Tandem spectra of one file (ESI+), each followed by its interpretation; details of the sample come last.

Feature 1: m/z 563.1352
85.0283 4 C4H5O2+
113.0208 2 C3H6NaO3+
167.0695 3 C9H11O3+
181.0491 3 C9H9O4+
185.0421 4 C6H10NaO5+
189.0522 4 C9H10NaO3+
201.0367 3 C6H10NaO6+
202.0600 4 C10H11NaO3+•
203.0314 4 C9H8NaO4+
203.0524 16 C6H12NaO6+
204.0754 9 C10H13NaO3+•
221.0417 10 C9H10NaO5+
249.1122 2 C14H17O4+
250.0812 5 C11H15NaO5+•
251.0878 5 C11H16NaO5+
335.0734 3 C14H16NaO8+
353.1364 8 C19H22NaO5+
365.0837 38 C15H18NaO9+
366.0867 3
372.1182 2
401.1569 2 C20H26NaO7+
563.1394 100 precursor
Call: [M+Na]+ of C24H28O14; a weak lead is COc1cc(C(=O)OCC2OC(Oc3c(OC)cc(C(=O)O)cc3OC)C(O)C(O)C2O)cc(OC)c1O or something close to it. Likely class: Tannins. Confidence 0.52. tR 3.0 min.
Candidates for C24H28O14 [M+Na]+, with the chance of each: COc1cc(C(=O)OCC2OC(Oc3c(OC)cc(C(=O)O)cc3OC)C(O)C(O)C2O)cc(OC)c1O (52%); COc1cc(C(=O)OCC2OC(OC(=O)c3cc(OC)c(O)c(OC)c3)C(O)C(O)C2O)cc(OC)c1O (12%); something else (36%)

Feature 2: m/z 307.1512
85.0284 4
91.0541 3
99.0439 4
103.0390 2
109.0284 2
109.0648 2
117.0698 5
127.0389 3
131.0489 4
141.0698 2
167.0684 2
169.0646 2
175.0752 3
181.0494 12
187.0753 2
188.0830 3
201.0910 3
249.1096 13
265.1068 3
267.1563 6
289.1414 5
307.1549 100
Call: Mass differences fit H2O to 289.1414. Low-mass fragments fit 141.0698 C11H9+, 127.0389 C6H7O3+, 117.0698 C9H9+, 109.0648 C7H9O+, 109.0284 C6H5O2+, 103.0390 C4H7O3+, 99.0439 C5H7O2+, 91.0541 C7H7+, 85.0284 C4H5O2+. Possible markers: 91.0541 (benzyl or tropylium). Tentative formulas, best first: C15H24NaO5+ (score 0.42, explains 88%). tR 3.1 min.

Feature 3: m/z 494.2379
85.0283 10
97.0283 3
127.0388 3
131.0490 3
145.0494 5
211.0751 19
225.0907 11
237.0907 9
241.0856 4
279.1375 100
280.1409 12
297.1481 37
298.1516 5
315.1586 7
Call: Ion C25H36NO9+, likely [M+NH4]+ of C25H32O9; structure open. Some main peaks are unassigned, so the spectrum may be mixed. tR 3.1 min.

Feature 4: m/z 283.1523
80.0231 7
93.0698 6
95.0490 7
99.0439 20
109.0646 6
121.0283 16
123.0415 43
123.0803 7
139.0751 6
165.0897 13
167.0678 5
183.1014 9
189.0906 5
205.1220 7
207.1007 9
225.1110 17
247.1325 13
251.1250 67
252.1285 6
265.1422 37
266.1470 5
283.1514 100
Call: Mass differences fit H2O to 265.1422, CH4O to 251.1250. Low-mass fragments fit 139.0751 C8H11O2+, 123.0803 C8H11O+, 109.0646 C7H9O+, 99.0439 C5H7O2+, 95.0490 C6H7O+, 93.0698 C7H9+. tR 3.1 min.

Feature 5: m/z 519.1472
69.0334 1 C4H5O+
70.0533 1
85.0283 1 C4H5O2+
87.0441 2 C4H7O2+
89.0596 19 C4H9O2+
103.0388 1 C4H7O3+
123.0439 2 C7H7O2+
133.0858 13 C6H13O3+
137.0596 2 C8H9O2+
151.0389 3 C8H7O3+
177.0167 2
177.1119 3 C8H17O4+
181.0493 1 C9H9O4+
190.0234 1
205.0472 1 C9H10NaO4+
206.0564 8 C11H10O4+•
207.0628 8 C9H12NaO4+
335.0729 7 C14H16NaO8+
336.0771 1
503.3052 3
519.1467 100 precursor
Call: [M+Na]+ of C23H28O12; a weak lead is COc1cc(CO)ccc1OC1OC(COC(=O)c2cc(OC)c(O)c(OC)c2)C(O)C(O)C1O or something close to it. Likely class: Tannins. This scan alone may not settle the call. Confidence 0.51. tR 3.1 min.
Candidates for C23H28O12 [M+Na]+, with the chance of each: COc1cc(CO)ccc1OC1OC(COC(=O)c2cc(OC)c(O)c(OC)c2)C(O)C(O)C1O (28%); COc1cc(C(=O)OCC2OC(Oc3ccc(CCO)cc3O)C(O)C(O)C2O)cc(OC)c1O (7%); COc1cc(C(=O)OCC2OC(Oc3cc(CCO)ccc3O)C(O)C(O)C2O)cc(OC)c1O (5%); something else (60%)

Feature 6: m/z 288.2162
69.0335 9 C4H5O+
81.0698 7 C6H9+
95.0855 8 C7H11+
97.0647 10 C6H9O+
99.0440 13 C5H7O2+
101.0597 7 C5H9O2+
109.0646 9 C7H9O+
113.0596 100 C6H9O2+
114.0630 12
125.0596 9 C7H9O2+
125.0959 9
137.0597 7 C8H9O2+
149.0959 18 C10H13O+
189.1272 7 C13H17O+ (loss of C2H13NO3)
199.1319 7 C11H19O3+ (loss of C4H11NO)
207.1377 33 C13H19O2+ (loss of C2H11NO2)
219.0806 12
225.1481 25 C13H21O3+ (loss of C2H9NO)
235.1324 8
243.1592 7 C13H23O4+ (loss of C2H7N)
247.0939 8
253.1431 13
Call: Ion C15H30NO4+, likely [M+NH4]+ of C15H26O4; structure open. Confidence 0.78. tR 3.1 min.

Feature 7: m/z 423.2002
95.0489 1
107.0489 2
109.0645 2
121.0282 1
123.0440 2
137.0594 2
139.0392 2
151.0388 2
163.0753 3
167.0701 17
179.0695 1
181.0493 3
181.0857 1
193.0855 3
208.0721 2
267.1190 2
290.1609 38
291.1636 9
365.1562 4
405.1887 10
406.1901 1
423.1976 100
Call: Mass differences fit H2O to 405.1887. Low-mass fragments fit 167.0701 C9H11O3+, 139.0392 C7H7O3+. tR 3.1 min.

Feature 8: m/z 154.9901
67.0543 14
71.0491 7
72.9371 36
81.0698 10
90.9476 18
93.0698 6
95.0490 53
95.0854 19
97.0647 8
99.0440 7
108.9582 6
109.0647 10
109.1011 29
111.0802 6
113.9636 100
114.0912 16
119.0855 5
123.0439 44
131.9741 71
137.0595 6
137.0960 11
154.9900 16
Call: Reads as iron adduct ion (FeC4H7N2O+). Confidence 0.89. tR 3.1 min.

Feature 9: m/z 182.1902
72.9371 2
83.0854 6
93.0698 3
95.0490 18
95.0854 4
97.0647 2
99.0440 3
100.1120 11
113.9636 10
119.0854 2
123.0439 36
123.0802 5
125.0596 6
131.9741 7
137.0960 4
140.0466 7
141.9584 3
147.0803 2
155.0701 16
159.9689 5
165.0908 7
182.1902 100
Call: Best ion formula, uncertain: C12H24N+. tR 3.1 min.

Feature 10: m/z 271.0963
91.0541 6 C7H7+
95.0490 3 C6H7O+
99.0440 5 C5H7O2+
119.0490 9 C8H7O+
121.0647 4 C8H9O+
123.0439 4 C7H7O2+
137.0595 5 C8H9O2+
153.0696 7 C12H9+
155.0852 8 C12H11+
165.0696 27 C13H9+
181.0644 6 C13H9O+ (loss of C3H6O3)
183.0803 32 C13H11O+ (loss of C3H4O3)
193.0640 12 C14H9O+ (loss of C2H6O3)
211.0751 39 C14H11O2+ (loss of C2H4O2)
212.0813 6
221.0593 13 C15H9O2+ (loss of CH6O2)
228.0777 4 C14H12O3+•
235.1319 5
239.0698 9 C15H11O3+ (loss of CH4O)
242.0940 4 C15H14O3+•
243.1010 5 C15H15O3+ (loss of CO)
271.0960 100 precursor
Call: [M+H]+ of C16H14O4; a weak lead is COc1cc(C=Cc2ccc(O)c(C=O)c2)ccc1O or something close to it. Likely class: Stilbenes. Confidence 0.51. tR 3.1 min.
Candidates for C16H14O4 [M+H]+, with the chance of each: COc1cc(C=Cc2ccc(O)c(C=O)c2)ccc1O (12%); COc1cc(C=Cc2ccc(O)cc2)cc(C=O)c1O (in silico) (5%); something else (83%)

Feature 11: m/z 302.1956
83.0490 16 C5H7O+
93.0697 8 C7H9+
97.0647 9 C6H9O+
99.0440 39 C5H7O2+
109.0647 10 C7H9O+
111.0803 8 C7H11O+
127.0752 100 C7H11O2+
137.0596 18 C8H9O2+
149.0956 8 C10H13O+
151.0388 20 C8H7O3+
151.0751 9 C9H11O2+
153.0907 8 C9H13O2+
163.1113 9 C11H15O+
167.1064 21 C10H15O2+
181.0493 23
185.1170 7 C10H17O3+
189.1273 14 C13H17O+
191.1062 9 C12H15O2+
231.1376 22 C15H19O2+ (loss of H9NO3)
249.1484 22 C15H21O3+ (loss of 2 H2O + NH3)
249.1845 8
267.1588 34 C15H23O4+ (loss of H2O + NH3)
Call: Ion C15H28NO5+, likely [M+NH4]+ of C15H24O5; structure open. Confidence 0.77. tR 3.1 min.

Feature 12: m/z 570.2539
181.0492 4
189.0906 4
205.0470 31
206.0503 6
219.1013 40 C13H15O3+
233.1167 3
249.1118 100 C14H17O4+
250.1153 8
251.1271 4
267.1227 4 C14H19O5+
Call: Ion C27H40NO12+, likely [M+NH4]+ of C27H36O12; structure open. Likely class: Lignan glycosides. Confidence 0.98. tR 3.2 min.
Candidates for C27H36O12 [M+NH4]+, with the chance of each: Lyoniside, COc1cc(C2c3c(cc(OC)c(O)c3OC)CC(CO)C2COC2OCC(O)C(O)C2O)cc(OC)c1O (30%); something else (70%)

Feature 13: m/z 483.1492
151.0387 8 C8H7O3+
153.1272 4 C10H17O+
181.0492 100 C9H9O4+
182.0527 6
184.0731 4
199.0598 4
203.0699 3
231.0648 12 C13H11O4+
325.0911 3
Call: [M+H]+ of C22H26O12; a weak lead is COc1cc(OC2OC(COC(=O)c3cc(OC)c(O)c(OC)c3)C(O)C(O)C2O)ccc1O or something close to it. Likely class: Tannins. Confidence 0.51. tR 3.2 min.
Candidates for C22H26O12 [M+H]+, with the chance of each: COc1cc(OC2OC(COC(=O)c3cc(OC)c(O)c(OC)c3)C(O)C(O)C2O)ccc1O (16%); 4-Hydroxy-2-methoxyphenol 1-O-(6-O-syringoyl)glucoside, COc1cc(O)ccc1OC1OC(COC(=O)c2cc(OC)c(O)c(OC)c2)C(O)C(O)C1O (4%); something else (80%)

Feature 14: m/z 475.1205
73.0282 1 C3H5O2+
89.0595 1 C4H9O2+
99.0439 1 C5H7O2+
137.0596 1 C8H9O2+
151.0388 2 C8H7O3+
162.0285 3 C7H7NaO3+•
163.0359 1 C7H8NaO3+
181.0493 3 C9H9O4+
190.0236 1 C8H7NaO4+•
335.0726 2 C14H16NaO8+
475.1202 100 precursor
Call: [M+Na]+ of C21H24O11; a weak lead is COc1cc(C(=O)OCC2OC(Oc3ccc(O)cc3OC)C(O)C(O)C2O)ccc1O or something close to it. Confidence 0.52. tR 3.2 min.
Candidates for C21H24O11 [M+Na]+, with the chance of each: COc1cc(C(=O)OCC2OC(Oc3ccc(O)cc3OC)C(O)C(O)C2O)ccc1O (21%); COc1cc(OC2OC(COC(=O)c3ccc(O)c(OC)c3)C(O)C(O)C2O)ccc1O (5%); something else (74%)

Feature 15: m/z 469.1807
81.0334 25 C5H5O+
83.0490 6 C5H7O+
99.0439 11 C5H7O2+
109.0283 12 C6H5O2+
127.0388 6 C6H7O3+
137.0595 8 C8H9O2+
151.0388 29 C8H7O3+
175.0866 9 C10H11N2O+
191.0813 100 C10H11N2O2+
192.0847 7
289.1179 19 C15H17N2O4+
307.1283 72 C15H19N2O5+
308.1316 8
325.1389 55 C15H21N2O6+
326.1421 6
331.1283 12 C17H19N2O5+
349.1386 11 C17H21N2O6+
397.1387 8 C21H21N2O6+ (loss of H8O4)
415.1493 16 C21H23N2O7+ (loss of 3 H2O)
433.1599 19 C21H25N2O8+ (loss of 2 H2O)
451.1714 18 C21H27N2O9+ (loss of H2O)
451.2726 6
Call: Best ion formula, uncertain: C21H29N2O10+. This scan alone may not settle the call. Confidence 0.83. tR 3.2 min.

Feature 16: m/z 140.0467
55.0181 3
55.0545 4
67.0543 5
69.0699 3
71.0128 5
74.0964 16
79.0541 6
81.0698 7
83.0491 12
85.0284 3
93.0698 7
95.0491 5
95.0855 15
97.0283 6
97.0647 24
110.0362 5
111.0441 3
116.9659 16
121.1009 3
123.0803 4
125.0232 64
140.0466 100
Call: Low-mass fragments fit 125.0232 C6H5O3+, 97.0283 C5H5O2+, 95.0491 C6H7O+, 83.0491 C5H7O+, 79.0541 C6H7+, 71.0128 C3H3O2+, 67.0543 C5H7+. tR 3.2 min.

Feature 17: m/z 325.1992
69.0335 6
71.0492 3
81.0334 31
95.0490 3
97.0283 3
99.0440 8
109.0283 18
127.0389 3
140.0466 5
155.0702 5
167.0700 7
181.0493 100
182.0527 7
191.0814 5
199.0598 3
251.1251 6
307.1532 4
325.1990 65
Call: Low-mass fragments fit 109.0283 C6H5O2+, 99.0440 C5H7O2+, 81.0334 C5H5O+, 69.0335 C4H5O+. tR 3.2 min.

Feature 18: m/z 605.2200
140.0679 2
151.0385 1 C8H7O3+
167.0688 1
181.0494 1 C9H9O4+
185.0418 3 C6H10NaO5+
189.0519 6 C9H10NaO3+
205.0478 1 C9H10NaO4+
309.0941 2 C13H18NaO7+
315.0852 1 C17H15O6+
339.1052 1 C14H20NaO8+
427.1350 2 C21H24NaO8+
428.1400 1
442.1587 4 C22H27NaO8+•
443.1670 12 C22H28NaO8+
444.1715 1
605.2176 100 precursor
Call: [M+Na]+ of C28H38O13; a weak lead is Tortoside B (Manglieside E), COc1cc(C2OCC(Cc3cc(OC)c(OC4OC(CO)C(O)C(O)C4O)c(OC)c3)C2CO)cc(OC)c1O or something close to it. Confidence 0.51. tR 3.3 min.
Candidates for C28H38O13 [M+Na]+, with the chance of each: Tortoside B (Manglieside E), COc1cc(C2OCC(Cc3cc(OC)c(OC4OC(CO)C(O)C(O)C4O)c(OC)c3)C2CO)cc(OC)c1O (19%); 5,5'-Dimethoxylariciresinol 4-O-glucoside, COc1cc(CC2COC(c3cc(OC)c(OC4OC(CO)C(O)C(O)C4O)c(OC)c3)C2CO)cc(OC)c1O (15%); COc1cc(C2CC(CO)C(Cc3cc(OC)c(OC4OC(CO)C(O)C(O)C4O)c(OC)c3)O2)cc(OC)c1O (7%); something else (59%)

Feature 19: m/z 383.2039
95.0492 1 C6H7O+
99.0439 2 C5H7O2+
109.0647 2 C7H9O+
123.0419 2 C5H8NaO2+
137.0596 1 C8H9O2+
167.0682 1 C7H12NaO3+
181.0490 2 C9H9O4+
225.1092 2 C10H18NaO4+
239.1243 1 C11H20NaO4+
251.1250 6 C12H20NaO4+
265.1411 1 C13H22NaO4+
281.1365 1 C13H22NaO5+
283.1504 2 C13H24NaO5+
307.1507 2 C15H24NaO5+ (loss of C3H8O2)
309.1663 2 C15H26NaO5+ (loss of C3H6O2)
325.1608 2 C15H26NaO6+ (loss of C3H6O)
335.1829 2 C17H28NaO5+ (loss of CH4O2)
347.1848 2
353.1922 2 C17H30NaO6+ (loss of CH2O)
365.1932 12 C18H30NaO6+ (loss of H2O)
366.1959 2
383.2031 100 precursor
Call: Ion C18H32NaO7+, likely [M+Na]+ of C18H32O7; structure open. Confidence 0.80. tR 3.3 min.

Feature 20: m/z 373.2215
69.0699 6 C5H9+
81.0698 6 C6H9+
83.0490 6 C5H7O+
85.0283 7 C4H5O2+
95.0854 16 C7H11+
107.0854 9 C8H11+
109.1011 71 C8H13+
119.0854 36 C9H11+
121.1010 9
123.0802 9 C8H11O+
133.1010 18 C10H13+
135.1166 100 C10H15+
136.1200 6
137.0959 14 C9H13O+
149.1323 7 C11H17+
151.1115 6 C10H15O+
151.1479 9 C11H19+
175.1478 54 C13H19+
193.1585 77 C13H21O+
194.1620 6
211.1690 67 C13H23O2+
212.1724 5
Call: Ion C19H33O7+, likely [M+H]+ of C19H32O7; structure open. Likely class: Fatty Acyls. Confidence 0.98. tR 3.3 min.
Candidates for C19H32O7 [M+H]+, with the chance of each: CC1=CC(=O)CC(C)(C)C1CCC(C)OC1OC(CO)C(O)C(O)C1O (12%); something else (88%)

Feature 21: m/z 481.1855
137.0595 100 C8H9O2+
138.0629 5
151.0388 15 C8H7O3+
161.0595 3
167.0701 4
265.0854 9 C17H13O3+
285.1116 13 C17H17O4+
297.1116 13 C18H17O4+
421.1639 5 C25H25O6+ (loss of C2H4O2)
433.1642 3
Call: Ion C27H29O8+, likely [M+H]+ of C27H28O8; structure open. Confidence 0.78. tR 3.4 min.

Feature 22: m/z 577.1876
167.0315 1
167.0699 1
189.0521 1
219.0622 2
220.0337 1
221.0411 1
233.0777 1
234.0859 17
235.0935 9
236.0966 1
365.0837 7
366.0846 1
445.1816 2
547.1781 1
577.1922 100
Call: Tentative formulas, best first: C26H34NaO13+ (score 0.44, explains 92%). tR 3.4 min.

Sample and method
Source given for the study: built environment
Acquired on: Q Exactive
Sample metadata: surface location: building_door_handle; extract: 50% ethanol; setting: office building; material: metal surface swab; method: C18 positive ESI Q Exactive Plus
Dataset: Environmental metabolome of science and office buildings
